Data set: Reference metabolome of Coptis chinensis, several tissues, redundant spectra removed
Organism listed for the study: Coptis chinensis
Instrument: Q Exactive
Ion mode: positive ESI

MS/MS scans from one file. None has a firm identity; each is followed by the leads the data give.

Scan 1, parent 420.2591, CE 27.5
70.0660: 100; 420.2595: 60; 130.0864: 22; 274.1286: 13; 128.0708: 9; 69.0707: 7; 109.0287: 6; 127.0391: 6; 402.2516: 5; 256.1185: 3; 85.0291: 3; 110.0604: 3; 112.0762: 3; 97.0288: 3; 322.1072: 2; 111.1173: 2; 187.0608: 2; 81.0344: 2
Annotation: Fragments with one fitting formula: 130.0864 C6H12NO2+, 128.0708 C6H10NO2+, 127.0391 C6H7O3+, 109.0287 C6H5O2+.

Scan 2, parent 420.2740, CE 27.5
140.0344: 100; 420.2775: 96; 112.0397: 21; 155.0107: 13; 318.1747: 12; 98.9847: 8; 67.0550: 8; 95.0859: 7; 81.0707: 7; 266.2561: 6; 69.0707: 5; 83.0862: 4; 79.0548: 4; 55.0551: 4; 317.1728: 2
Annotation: Candidate ion formulas, none certain: C24H38NO5+, score 0.51. Under C24H38NO5+: fragment formulas: 95.0859 C7H11+, 83.0862 C6H11+, 81.0707 C6H9+, 69.0707 C5H9+, 67.0550 C5H7+.

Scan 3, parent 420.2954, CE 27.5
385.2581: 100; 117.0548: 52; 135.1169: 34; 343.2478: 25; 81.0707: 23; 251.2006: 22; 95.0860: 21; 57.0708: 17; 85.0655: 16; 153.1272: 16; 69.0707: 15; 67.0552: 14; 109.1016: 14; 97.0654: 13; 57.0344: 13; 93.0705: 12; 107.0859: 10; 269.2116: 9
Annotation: Tentative composition C21H42NO7+. Confidence 0.63.
Peaks: 57.0344: C3H5O+ | 57.0708: C4H9+ | 67.0552: C5H7+ | 69.0707: C5H9+ | 81.0707: C6H9+ | 85.0655: C5H9O+ | 93.0705: C7H9+ | 95.0860: C7H11+ | 97.0654: C6H9O+ | 107.0859: C8H11+ | 109.1016: C8H13+ | 117.0548: C5H9O3+ | 135.1169: C10H15+ | 153.1272: C10H17O+ | 269.2116: C16H29O3+ | 343.2478: C19H35O5+ loss of C2H7NO2 | 385.2581: C21H37O6+ loss of H2O + NH3
